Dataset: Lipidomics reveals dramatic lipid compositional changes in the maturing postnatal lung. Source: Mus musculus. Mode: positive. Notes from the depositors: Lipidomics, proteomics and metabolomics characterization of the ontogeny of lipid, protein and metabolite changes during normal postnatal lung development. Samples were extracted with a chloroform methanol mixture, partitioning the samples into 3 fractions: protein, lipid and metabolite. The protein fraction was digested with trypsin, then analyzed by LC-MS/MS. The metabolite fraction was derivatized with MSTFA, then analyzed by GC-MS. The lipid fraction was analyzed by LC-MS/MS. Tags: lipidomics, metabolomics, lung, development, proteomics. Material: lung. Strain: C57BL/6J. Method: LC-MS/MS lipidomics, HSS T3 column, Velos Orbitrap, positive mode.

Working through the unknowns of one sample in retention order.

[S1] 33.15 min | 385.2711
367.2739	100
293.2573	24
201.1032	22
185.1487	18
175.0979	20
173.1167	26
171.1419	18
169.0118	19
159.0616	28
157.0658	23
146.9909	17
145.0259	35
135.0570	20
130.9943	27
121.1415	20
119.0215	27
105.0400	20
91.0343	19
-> Composition C25H37O3+; not identified further. A better scan would help confirm this. Some main peaks are unassigned, so the spectrum may be mixed.

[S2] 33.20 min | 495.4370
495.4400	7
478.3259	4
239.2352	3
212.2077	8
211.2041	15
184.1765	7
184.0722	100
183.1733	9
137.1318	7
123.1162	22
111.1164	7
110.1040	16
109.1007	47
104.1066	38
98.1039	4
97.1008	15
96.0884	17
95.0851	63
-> Low-mass fragments fit 137.1318 C10H17+, 123.1162 C9H15+, 111.1164 C8H15+, 109.1007 C8H13+, 104.1066 C5H14NO+, 97.1008 C7H13+, 95.0851 C7H11+. Commonly read as 104.1066 (choline), though other structures fit.

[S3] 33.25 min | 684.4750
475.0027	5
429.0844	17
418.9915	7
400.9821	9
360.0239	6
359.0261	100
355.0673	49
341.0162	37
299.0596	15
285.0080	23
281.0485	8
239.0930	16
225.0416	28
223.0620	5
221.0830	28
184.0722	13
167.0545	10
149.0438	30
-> Likely siloxane background ion.

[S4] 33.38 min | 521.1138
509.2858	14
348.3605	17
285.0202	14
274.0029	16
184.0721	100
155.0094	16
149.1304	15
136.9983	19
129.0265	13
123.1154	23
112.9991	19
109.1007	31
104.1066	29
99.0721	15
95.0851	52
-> Low-mass fragments fit 123.1154 C9H15+, 109.1007 C8H13+, 104.1066 C5H14NO+, 95.0851 C7H11+. Commonly read as 104.1066 (choline), though other structures fit.

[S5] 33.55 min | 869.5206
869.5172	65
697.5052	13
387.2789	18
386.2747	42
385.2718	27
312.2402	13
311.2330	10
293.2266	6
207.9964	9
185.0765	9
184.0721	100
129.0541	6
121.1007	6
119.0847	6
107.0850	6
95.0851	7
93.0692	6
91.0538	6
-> Low-mass fragments fit 129.0541 C6H9O3+, 121.1007 C9H13+, 119.0847 C9H11+, 107.0850 C8H11+, 95.0851 C7H11+, 93.0692 C7H9+, 91.0538 C7H7+.

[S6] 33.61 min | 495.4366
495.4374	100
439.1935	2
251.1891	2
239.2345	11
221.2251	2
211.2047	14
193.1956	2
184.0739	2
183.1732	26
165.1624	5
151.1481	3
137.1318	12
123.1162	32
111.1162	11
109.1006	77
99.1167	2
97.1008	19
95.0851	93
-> Ion formula probably C31H59O4+.
Assigned peaks: m/z 495.4374 C31H59O4+ precursor; m/z 239.2345 C16H31O+; m/z 211.2047 C14H27O+; m/z 183.1732 C12H23O+; m/z 165.1624 C12H21+; m/z 137.1318 C10H17+; m/z 123.1162 C9H15+; m/z 111.1162 C8H15+; m/z 109.1006 C8H13+; m/z 97.1008 C7H13+; m/z 95.0851 C7H11+

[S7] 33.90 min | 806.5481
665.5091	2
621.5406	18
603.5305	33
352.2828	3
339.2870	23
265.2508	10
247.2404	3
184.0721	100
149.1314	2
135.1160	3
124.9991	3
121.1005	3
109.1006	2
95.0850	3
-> A weak lead: PS 36:1;O, C42H80NO11P, [M+H]+.
Assigned peaks: m/z 621.5406 C39H73O5+; m/z 603.5305 C39H71O4+; m/z 339.2870 C21H39O3+; m/z 265.2508 C18H33O+; m/z 184.0721 C5H15NO4P+

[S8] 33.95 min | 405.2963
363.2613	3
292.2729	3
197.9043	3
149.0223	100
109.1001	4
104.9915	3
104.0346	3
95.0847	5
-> Ion formula probably C25H41O4+.
Assigned peaks: m/z 149.0223 C8H5O3+; m/z 109.1001 C8H13+; m/z 95.0847 C7H11+

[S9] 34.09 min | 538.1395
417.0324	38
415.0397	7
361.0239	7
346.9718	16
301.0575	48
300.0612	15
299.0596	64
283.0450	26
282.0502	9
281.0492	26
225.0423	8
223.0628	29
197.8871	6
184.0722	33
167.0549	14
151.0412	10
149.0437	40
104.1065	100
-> Low-mass fragments fit 149.0437 C5H9O5+, 104.1065 C5H14NO+. Commonly read as 104.1065 (choline), though other structures fit.

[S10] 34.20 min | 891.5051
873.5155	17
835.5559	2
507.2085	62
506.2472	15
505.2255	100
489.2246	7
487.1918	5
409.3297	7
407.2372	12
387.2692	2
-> Ion formula probably C50H77NaO10P+. A better scan would help confirm this.

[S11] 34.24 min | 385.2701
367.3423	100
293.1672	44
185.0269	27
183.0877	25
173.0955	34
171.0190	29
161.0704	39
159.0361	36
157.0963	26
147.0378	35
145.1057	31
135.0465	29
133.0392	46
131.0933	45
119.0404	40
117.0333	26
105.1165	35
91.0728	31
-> Ion formula probably C25H37O3+. Some main peaks are unassigned, so the spectrum may be mixed.

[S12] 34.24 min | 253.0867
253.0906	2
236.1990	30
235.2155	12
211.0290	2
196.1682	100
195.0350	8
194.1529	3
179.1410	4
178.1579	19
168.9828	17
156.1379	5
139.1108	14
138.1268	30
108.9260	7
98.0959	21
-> Low-mass fragments fit 139.1108 C9H15O+, 98.0959 C6H12N+.

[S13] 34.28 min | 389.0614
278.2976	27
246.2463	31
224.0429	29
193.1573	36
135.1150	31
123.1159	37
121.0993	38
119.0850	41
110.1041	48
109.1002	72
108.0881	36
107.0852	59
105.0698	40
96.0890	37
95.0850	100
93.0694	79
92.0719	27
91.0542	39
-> Low-mass fragments fit 123.1159 C9H15+, 119.0850 C9H11+, 109.1002 C8H13+, 107.0852 C8H11+, 105.0698 C8H9+, 95.0850 C7H11+, 93.0694 C7H9+, 91.0542 C7H7+. Commonly read as 91.0542 (benzyl or tropylium), though other structures fit.

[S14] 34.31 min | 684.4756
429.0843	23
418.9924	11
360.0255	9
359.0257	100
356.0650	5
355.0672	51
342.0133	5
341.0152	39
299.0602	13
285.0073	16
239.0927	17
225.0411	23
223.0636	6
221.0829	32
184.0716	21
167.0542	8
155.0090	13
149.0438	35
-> Likely siloxane background ion.

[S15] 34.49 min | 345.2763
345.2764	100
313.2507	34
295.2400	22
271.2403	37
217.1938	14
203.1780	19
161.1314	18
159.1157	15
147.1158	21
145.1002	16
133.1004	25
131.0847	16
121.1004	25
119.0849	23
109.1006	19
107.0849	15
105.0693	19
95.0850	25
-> Ion C23H37O2+, likely [M+H]+ of C23H36O2; structure open.
Assigned peaks: m/z 345.2764 C23H37O2+ precursor; m/z 313.2507 C22H33O+ (loss of CH4O); m/z 295.2400 C22H31+ (loss of CH6O2); m/z 271.2403 C20H31+ (loss of C3H6O2); m/z 217.1938 C16H25+; m/z 203.1780 C15H23+; m/z 161.1314 C12H17+; m/z 159.1157 C12H15+; m/z 147.1158 C11H15+; m/z 145.1002 C11H13+; m/z 133.1004 C10H13+; m/z 131.0847 C10H11+; m/z 121.1004 C9H13+; m/z 119.0849 C9H11+; m/z 109.1006 C8H13+; m/z 107.0849 C8H11+; m/z 105.0693 C8H9+; m/z 95.0850 C7H11+

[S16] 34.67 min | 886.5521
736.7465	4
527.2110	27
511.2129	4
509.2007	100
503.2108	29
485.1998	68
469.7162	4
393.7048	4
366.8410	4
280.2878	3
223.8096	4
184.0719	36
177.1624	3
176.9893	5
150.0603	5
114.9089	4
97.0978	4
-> Ion formula probably C50H81NO10P+. This ion alone may not settle the call.

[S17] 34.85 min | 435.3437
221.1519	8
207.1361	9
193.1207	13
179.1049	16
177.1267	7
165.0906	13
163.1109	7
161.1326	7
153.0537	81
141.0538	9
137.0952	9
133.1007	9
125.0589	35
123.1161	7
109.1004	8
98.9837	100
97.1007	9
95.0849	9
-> Low-mass fragments fit 165.0906 C10H13O2+, 163.1109 C11H15O+, 153.0537 C8H9O3+, 141.0538 C7H9O3+, 137.0952 C9H13O+, 133.1007 C10H13+, 125.0589 C7H9O2+, 123.1161 C9H15+, 109.1004 C8H13+, 97.1007 C7H13+, 95.0849 C7H11+.

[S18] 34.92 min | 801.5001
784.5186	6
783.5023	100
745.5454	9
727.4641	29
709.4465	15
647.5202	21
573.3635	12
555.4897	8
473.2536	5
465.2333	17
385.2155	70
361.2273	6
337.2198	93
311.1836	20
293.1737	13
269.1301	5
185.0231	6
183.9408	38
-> Ion formula probably C46H74O9P+. This ion alone may not settle the call.

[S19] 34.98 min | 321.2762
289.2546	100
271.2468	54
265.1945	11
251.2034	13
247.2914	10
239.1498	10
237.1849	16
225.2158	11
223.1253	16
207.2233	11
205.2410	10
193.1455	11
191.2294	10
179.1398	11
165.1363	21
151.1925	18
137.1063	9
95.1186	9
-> Composition C21H37O2+; not identified further. A better scan would help confirm this. Some main peaks are unassigned, so the spectrum may be mixed.

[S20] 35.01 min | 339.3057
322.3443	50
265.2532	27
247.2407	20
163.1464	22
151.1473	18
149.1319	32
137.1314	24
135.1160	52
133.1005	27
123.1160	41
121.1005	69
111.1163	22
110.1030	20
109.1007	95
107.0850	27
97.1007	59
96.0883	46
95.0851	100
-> Composition C21H40NO2+; not identified further. The selected precursor is its M+1 isotope peak.

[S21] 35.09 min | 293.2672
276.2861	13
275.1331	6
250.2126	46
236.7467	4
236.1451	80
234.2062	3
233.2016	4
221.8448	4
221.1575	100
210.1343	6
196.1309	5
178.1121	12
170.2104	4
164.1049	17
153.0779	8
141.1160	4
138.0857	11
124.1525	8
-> Composition C17H33N4+; not identified further. A better scan would help confirm this. Some main peaks are unassigned, so the spectrum may be mixed.

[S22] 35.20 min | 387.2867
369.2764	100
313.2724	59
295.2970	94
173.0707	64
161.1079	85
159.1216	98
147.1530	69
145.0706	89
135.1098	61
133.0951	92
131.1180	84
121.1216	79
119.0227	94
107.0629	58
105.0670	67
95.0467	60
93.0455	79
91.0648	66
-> Ion formula probably C25H39O3+. Possibly formed in the source. Some main peaks are unassigned, so the spectrum may be mixed.

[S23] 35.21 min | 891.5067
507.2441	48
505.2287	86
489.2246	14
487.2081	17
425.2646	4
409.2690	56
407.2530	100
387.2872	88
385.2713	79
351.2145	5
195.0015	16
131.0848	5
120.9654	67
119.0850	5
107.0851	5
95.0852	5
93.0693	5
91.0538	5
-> Ion C50H77NaO10P+, likely [M+Na]+ of C50H77O10P; structure open.
Assigned peaks: m/z 507.2441 C25H41NaO7P+; m/z 505.2287 C25H39NaO7P+; m/z 489.2246 C30H33O6+; m/z 387.2872 C25H39O3+; m/z 385.2713 C25H37O3+; m/z 351.2145 C20H31O5+; m/z 195.0015 C3H9NaO6P+; m/z 131.0848 C10H11+; m/z 119.0850 C9H11+; m/z 107.0851 C8H11+; m/z 95.0852 C7H11+; m/z 93.0693 C7H9+; m/z 91.0538 C7H7+

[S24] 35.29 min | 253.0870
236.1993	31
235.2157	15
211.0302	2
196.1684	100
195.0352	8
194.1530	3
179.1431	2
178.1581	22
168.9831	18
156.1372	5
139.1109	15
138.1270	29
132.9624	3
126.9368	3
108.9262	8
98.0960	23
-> Low-mass fragments fit 139.1109 C9H15O+.

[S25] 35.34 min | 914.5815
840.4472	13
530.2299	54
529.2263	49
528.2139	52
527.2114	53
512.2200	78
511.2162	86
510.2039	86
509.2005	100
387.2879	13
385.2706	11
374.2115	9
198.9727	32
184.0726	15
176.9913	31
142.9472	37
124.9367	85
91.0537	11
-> Low-mass fragments fit 91.0537 C7H7+.
